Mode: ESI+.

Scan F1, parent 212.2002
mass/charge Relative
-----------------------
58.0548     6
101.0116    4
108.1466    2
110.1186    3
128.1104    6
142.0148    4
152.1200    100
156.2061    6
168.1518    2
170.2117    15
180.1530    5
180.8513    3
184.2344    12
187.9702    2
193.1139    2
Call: Tentative composition C13H26NO+. This scan alone may not settle the call. tR 5277 s.

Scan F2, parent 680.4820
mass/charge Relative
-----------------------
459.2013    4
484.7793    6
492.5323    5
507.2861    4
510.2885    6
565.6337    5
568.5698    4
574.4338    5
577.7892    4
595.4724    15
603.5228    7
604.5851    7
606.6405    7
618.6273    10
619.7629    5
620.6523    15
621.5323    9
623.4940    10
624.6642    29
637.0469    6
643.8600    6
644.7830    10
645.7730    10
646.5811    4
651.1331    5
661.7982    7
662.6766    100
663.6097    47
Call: Tentative composition C42H67NO4P+. Another ion of the same compound would help confirm this. Much of the strong signal is not assigned to this ion. tR 5234 s.

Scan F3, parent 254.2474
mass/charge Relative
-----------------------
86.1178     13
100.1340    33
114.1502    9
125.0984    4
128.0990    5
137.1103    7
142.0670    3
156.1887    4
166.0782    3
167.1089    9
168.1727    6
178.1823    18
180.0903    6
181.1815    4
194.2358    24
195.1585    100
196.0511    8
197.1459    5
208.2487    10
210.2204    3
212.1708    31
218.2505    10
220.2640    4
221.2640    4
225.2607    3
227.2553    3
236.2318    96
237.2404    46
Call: Tentative composition C16H32NO+. This scan alone may not settle the call. Much of the strong signal is not assigned to this ion. tR 5282 s.

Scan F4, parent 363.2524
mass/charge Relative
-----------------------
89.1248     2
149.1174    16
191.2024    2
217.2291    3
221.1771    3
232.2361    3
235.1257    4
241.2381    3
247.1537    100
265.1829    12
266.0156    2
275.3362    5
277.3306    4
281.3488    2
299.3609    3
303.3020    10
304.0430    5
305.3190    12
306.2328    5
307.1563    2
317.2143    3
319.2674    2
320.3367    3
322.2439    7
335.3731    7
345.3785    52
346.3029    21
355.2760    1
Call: Tentative composition C22H35O4+. This scan alone may not settle the call. Much of the strong signal is not assigned to this ion. tR 5283 s.

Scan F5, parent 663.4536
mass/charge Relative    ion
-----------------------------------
439.2032    13          C26H32O4P+
495.2653    100         C30H40O4P+
551.3282    71          C34H48O4P+
607.3905    20          C38H56O4P+ loss of C4H8
663.4551    3           C42H64O4P+ (precursor)
Call: Likely Tris(2,4-di-tert-butylphenyl)phosphate, CC(C)(C)c1ccc(OP(=O)(Oc2ccc(C(C)(C)C)cc2C(C)(C)C)Oc2ccc(C(C)(C)C)cc2C(C)(C)C)c(C(C)(C)C)c1 or a close isomer (C42H63O4P, [M+H]+). tR 5246 s.
Possible structures for C42H63O4P [M+H]+ (probability): Tris(2,4-di-tert-butylphenyl)phosphate, CC(C)(C)c1ccc(OP(=O)(Oc2ccc(C(C)(C)C)cc2C(C)(C)C)Oc2ccc(C(C)(C)C)cc2C(C)(C)C)c(C(C)(C)C)c1 (0.49); tris(3,5-ditert-butylphenyl) phosphate, CC(C)(C)c1cc(OP(=O)(Oc2cc(C(C)(C)C)cc(C(C)(C)C)c2)Oc2cc(C(C)(C)C)cc(C(C)(C)C)c2)cc(C(C)(C)C)c1 (0.04); other (0.47)

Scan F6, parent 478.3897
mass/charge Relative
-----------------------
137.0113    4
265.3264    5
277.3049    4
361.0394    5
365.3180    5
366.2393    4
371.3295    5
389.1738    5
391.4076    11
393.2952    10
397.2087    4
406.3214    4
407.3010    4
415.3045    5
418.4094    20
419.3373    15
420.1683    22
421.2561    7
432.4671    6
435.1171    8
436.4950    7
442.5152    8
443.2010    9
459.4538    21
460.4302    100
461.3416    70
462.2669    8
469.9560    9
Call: Tentative composition C29H52NO4+. This scan alone may not settle the call. Much of the strong signal is not assigned to this ion. tR 5242 s.

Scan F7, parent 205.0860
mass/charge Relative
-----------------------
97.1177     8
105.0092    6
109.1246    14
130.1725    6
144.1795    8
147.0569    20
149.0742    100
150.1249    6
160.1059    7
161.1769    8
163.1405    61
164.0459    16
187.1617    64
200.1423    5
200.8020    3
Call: Tentative composition C12H13O3+. This scan alone may not settle the call. Much of the strong signal is not assigned to this ion. tR 5239 s.

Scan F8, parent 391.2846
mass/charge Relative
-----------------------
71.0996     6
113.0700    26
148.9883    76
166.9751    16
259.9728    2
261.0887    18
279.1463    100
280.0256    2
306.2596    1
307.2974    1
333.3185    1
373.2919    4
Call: Tentative composition C24H39O4+. This scan alone may not settle the call. Much of the strong signal is not assigned to this ion. tR 5246 s.

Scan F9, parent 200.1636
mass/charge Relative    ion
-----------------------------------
98.0965     11          C6H12N+
99.0804     2
116.1070    58          C6H14NO+ loss of C5H8O
139.1230    9
140.1069    9           C8H14NO+ loss of C3H8O
140.1263    3
158.1176    100         C8H16NO2+ loss of C3H6
158.1519    2
200.1644    47          C11H22NO2+ (precursor)
Call: Likely formula C11H21NO2 ([M+H]+, ion C11H22NO2+). tR 5284 s.

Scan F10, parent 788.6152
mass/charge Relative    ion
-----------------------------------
184.0380    100
532.5934    2
603.6803    30          C43H87+
643.7430    3
644.8566    2
647.6529    4
670.7566    2
674.2343    4
686.7418    3
699.8505    3
700.6927    2
703.7968    3
725.8295    3
727.2839    3
728.2441    4
728.8757    4
729.8749    3
731.4829    4
742.9949    3
744.5265    3
745.7714    3
752.6805    5
753.7740    6
755.9607    3
758.9291    4
770.0287    11
770.8315    39
771.8053    21
Call: A weak lead: PC 36:1, C44H86NO8P, [M+H]+. tR 5261 s.

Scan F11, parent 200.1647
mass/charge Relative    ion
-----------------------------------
97.0762     3
98.0966     13          C6H12N+
99.0807     3
116.1071    81          C6H14NO+ loss of C5H8O
139.1232    39
140.1070    10          C8H14NO+ loss of C3H8O
140.1264    19
157.1335    1
158.1177    100         C8H16NO2+ loss of C3H6
158.1527    3
200.1647    34          C11H22NO2+ (precursor)
Call: Likely formula C11H21NO2 ([M+H]+, ion C11H22NO2+). tR 5219 s.

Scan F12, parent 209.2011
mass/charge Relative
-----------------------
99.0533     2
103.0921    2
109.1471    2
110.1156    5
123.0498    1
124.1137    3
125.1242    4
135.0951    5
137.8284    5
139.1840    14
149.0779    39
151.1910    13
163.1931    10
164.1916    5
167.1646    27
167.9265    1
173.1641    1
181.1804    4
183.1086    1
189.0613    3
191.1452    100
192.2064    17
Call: Composition C13H25N2+; not identified further. This scan alone may not settle the call. Much of the strong signal is not assigned to this ion. tR 5256 s.

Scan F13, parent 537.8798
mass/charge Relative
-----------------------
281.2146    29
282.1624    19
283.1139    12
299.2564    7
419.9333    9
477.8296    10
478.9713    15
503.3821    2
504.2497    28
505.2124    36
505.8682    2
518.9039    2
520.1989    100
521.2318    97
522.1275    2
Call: Likely inorganic or metal-containing ion. This scan alone may not settle the call. tR 5225 s.

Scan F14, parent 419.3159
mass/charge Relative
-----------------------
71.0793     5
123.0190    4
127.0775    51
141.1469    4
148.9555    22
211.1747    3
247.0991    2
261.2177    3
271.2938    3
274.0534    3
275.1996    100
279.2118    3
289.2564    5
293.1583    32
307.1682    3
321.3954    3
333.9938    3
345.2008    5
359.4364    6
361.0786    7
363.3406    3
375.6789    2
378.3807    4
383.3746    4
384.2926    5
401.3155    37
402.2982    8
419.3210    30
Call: Tentative composition C26H43O4+. Much of the strong signal is not assigned to this ion. tR 5244 s.

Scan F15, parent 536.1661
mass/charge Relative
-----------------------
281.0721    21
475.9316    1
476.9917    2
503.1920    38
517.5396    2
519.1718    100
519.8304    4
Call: Likely siloxane background ion. This scan alone may not settle the call. tR 5221 s.

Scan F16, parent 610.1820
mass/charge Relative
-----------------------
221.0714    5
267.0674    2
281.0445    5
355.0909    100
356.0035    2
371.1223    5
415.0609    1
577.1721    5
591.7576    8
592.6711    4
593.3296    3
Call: Likely siloxane background ion. This scan alone may not settle the call. tR 5278 s.

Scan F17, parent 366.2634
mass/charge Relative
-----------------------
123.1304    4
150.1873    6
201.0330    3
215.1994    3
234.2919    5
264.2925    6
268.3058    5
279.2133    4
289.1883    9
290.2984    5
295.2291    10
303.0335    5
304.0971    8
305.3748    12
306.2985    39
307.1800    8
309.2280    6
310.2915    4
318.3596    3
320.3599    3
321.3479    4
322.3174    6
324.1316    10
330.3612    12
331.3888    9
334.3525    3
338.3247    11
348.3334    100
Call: Tentative composition C21H36NO4+. This scan alone may not settle the call. Much of the strong signal is not assigned to this ion. tR 5268 s.

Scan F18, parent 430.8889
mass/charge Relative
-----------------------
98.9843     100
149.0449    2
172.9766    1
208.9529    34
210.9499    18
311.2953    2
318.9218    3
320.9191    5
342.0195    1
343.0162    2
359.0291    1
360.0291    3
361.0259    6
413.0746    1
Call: Likely inorganic or metal-containing ion. tR 5234 s.

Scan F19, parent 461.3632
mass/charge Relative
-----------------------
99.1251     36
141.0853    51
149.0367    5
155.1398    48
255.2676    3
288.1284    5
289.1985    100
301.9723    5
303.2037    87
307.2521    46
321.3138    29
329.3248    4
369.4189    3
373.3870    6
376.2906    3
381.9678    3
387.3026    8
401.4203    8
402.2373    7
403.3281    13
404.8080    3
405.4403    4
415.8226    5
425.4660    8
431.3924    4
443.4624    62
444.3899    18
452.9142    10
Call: Tentative composition C29H49O4+. This scan alone may not settle the call. Much of the strong signal is not assigned to this ion. tR 5223 s.

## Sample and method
Organism or sample type: Homo sapiens
Mass spectrometer: LTQ Orbitrap Velos
Method: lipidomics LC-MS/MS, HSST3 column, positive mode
Time: 48 h
Treatment: icMERS-CoV infection
Material: primary lung fibroblasts
Dataset: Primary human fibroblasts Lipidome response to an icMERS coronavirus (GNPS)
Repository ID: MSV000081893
